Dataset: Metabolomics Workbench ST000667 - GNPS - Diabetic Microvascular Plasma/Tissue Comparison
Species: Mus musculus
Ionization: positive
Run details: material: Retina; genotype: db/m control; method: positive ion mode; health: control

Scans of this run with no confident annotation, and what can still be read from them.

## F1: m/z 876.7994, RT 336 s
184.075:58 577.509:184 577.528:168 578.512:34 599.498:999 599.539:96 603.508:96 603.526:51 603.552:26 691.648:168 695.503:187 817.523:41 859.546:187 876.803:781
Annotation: Composition C55H106NO6+; not identified further.

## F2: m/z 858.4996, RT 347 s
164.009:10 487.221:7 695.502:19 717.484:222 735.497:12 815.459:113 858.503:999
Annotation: Tentative composition C49H74NNaO8P+.

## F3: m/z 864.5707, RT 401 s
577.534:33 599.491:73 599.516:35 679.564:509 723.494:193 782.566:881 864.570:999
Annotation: A weak lead: PS 40:3, C46H84NO10P, [M+Na]+. Another ion of the same compound would help confirm this.

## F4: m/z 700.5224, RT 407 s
263.237:17 266.286:17 279.265:28 311.258:24 313.272:42[C19H37O3+] 337.272:721[C21H37O3+] 364.260:252[C18H39NO4P+] 388.266:15 390.280:15 460.286:31 537.492:24 559.507:179[C37H67O3+] 682.519:23 700.527:999[C39H75NO7P+ (precursor)]
Annotation: A weak lead: PE O-34:3, C39H74NO7P, [M+H]+.

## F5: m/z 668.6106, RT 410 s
283.263:164[C18H35O2+] 311.293:171[C20H39O2+] 336.748:5 668.616:999[C41H82NO5+ (precursor)]
Annotation: Tentative composition C41H82NO5+.

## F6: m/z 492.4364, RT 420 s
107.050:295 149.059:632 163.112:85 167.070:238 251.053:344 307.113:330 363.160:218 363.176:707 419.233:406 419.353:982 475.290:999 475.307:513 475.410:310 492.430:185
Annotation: Composition C31H58NO3+; not identified further. This scan alone may not settle the call. Much of the strong signal is not assigned to this ion.

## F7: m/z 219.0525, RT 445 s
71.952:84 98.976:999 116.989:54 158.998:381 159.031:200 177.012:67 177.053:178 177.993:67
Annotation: Reads as metal adduct ion.

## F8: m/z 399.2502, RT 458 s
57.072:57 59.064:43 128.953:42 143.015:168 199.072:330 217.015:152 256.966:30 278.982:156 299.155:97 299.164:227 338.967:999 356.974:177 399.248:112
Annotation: Tentative composition C18H40O7P+.

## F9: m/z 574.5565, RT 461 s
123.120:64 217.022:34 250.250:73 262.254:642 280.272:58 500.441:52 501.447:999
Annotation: Tentative composition C38H72NO2+.

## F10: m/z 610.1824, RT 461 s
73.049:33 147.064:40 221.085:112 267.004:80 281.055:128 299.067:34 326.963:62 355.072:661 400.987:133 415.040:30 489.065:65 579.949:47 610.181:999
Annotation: Reads as siloxane background ion.

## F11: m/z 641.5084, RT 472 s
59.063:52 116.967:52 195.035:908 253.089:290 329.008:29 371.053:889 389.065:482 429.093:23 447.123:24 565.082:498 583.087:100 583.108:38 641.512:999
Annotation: Composition C39H70NaO5+; not identified further. Another ion of the same compound would help confirm this. Much of the strong signal is not assigned to this ion.

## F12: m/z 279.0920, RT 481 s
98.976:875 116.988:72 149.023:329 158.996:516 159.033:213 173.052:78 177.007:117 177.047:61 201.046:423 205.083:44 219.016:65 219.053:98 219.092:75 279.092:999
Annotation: Composition C18H16OP+; not identified further. Much of the strong signal is not assigned to this ion.

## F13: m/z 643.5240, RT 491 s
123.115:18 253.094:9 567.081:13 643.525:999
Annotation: Tentative composition C39H72NaO5+. Another ion of the same compound would help confirm this.

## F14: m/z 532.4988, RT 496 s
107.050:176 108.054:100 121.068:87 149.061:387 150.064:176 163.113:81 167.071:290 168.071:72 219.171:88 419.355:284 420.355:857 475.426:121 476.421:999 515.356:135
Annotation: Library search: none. No formula scored well. Fragments with one fitting formula: 163.113 C11H15O+, 107.050 C7H7O+.

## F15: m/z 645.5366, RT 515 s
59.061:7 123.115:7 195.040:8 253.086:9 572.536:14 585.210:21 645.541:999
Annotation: Composition C39H74NaO5+; not identified further. Another ion of the same compound would help confirm this.

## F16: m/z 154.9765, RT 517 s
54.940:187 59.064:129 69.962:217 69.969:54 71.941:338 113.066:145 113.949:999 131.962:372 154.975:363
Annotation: Reads as inorganic or metal-containing ion.

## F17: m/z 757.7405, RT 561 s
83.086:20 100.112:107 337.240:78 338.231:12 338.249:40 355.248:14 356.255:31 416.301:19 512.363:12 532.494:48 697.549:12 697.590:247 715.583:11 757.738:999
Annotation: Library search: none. No formula scored well. Fragments with one fitting formula: 100.112 C6H14N+, 83.086 C6H11+.

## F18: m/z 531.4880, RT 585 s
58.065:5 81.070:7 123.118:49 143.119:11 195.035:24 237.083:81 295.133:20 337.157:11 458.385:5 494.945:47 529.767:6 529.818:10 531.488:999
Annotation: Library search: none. No formula scored well. Fragments with one fitting formula: 143.119 C7H15N2O+, 81.070 C6H9+, 58.065 C3H8N+.

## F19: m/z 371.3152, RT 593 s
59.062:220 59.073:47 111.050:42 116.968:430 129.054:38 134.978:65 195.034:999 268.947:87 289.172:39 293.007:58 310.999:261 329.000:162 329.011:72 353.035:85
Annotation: Tentative composition C22H43O4+. The call may need more than this one scan. Much of the strong signal is not assigned to this ion.

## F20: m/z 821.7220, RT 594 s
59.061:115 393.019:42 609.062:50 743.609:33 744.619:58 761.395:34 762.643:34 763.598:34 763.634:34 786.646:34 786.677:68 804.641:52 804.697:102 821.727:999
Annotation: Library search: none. No formula scored well. Mass differences fit NH3 to 804.697. Fragments with one fitting formula: 59.061 C2H7N2+.

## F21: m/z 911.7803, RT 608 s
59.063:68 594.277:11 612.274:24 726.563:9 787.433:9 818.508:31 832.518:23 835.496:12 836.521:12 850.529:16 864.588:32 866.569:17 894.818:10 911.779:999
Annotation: Tentative composition C57H103N2O6+. Another ion of the same compound would help confirm this.

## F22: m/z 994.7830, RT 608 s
217.016:64 550.484:40[C34H64NO4+] 649.497:51[C46H65O2+] 649.518:292[C43H69O4+] 651.559:44 799.667:85 800.675:995 800.768:48[C56H98NO+] 800.819:52 911.467:39 934.645:117 985.753:40 991.581:54 994.795:999[C65H104NO6+ (precursor)]
Annotation: Composition C65H104NO6+; not identified further. Likely class: Glycerolipids. This scan alone may not settle the call.

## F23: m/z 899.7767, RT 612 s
59.059:13[C2H7N2+] 59.067:6 237.082:23 551.504:13[C35H67O4+] 552.506:13 580.527:40[C36H70NO4+] 580.545:13[C40H70NO+] 601.502:34[C38H67NO4+•] 602.504:14 602.527:64[C39H70O4+•] 812.531:24 882.748:41 882.777:16[C56H102N2O5+•] 899.778:999[C56H103N2O6+ (precursor)]
Annotation: Tentative composition C56H103N2O6+. Another ion of the same compound would help confirm this.

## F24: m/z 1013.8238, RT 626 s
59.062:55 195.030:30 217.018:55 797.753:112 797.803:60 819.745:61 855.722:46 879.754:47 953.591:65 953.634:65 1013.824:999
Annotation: Tentative composition C65H109N2O6+. Another ion of the same compound would help confirm this.

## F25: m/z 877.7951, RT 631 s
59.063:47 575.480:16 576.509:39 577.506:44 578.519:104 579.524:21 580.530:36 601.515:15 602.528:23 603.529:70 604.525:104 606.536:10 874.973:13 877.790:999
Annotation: Composition C54H105N2O6+; not identified further. Another ion of the same compound would help confirm this.

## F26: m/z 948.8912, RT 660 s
83.085:6[C6H11+] 100.113:78 579.536:54[C37H71O4+] 580.534:128[C36H70NO4+] 581.540:108 827.821:8[C56H107O3+] 828.572:8 868.790:6 868.850:17[C58H110NO3+ (C2H8O3 lost)] 888.592:8 948.890:999[C60H118NO6+ (precursor)]
Annotation: Tentative composition C60H118NO6+.

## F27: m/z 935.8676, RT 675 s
59.064:47 663.609:31 679.316:16 690.652:16 742.749:16 808.769:108[C55H100O3+•] 808.811:17[C52H106NO4+] 817.439:23 846.705:12 875.806:18[C56H107O6+ (C2H8N2 lost)] 875.831:53 881.829:12 881.879:353 935.872:999[C58H115N2O6+ (precursor)]
Annotation: Tentative composition C58H115N2O6+. Another ion of the same compound would help confirm this.

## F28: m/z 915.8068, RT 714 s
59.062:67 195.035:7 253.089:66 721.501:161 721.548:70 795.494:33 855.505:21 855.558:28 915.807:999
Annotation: Tentative composition C57H112KO5+. Another ion of the same compound would help confirm this.
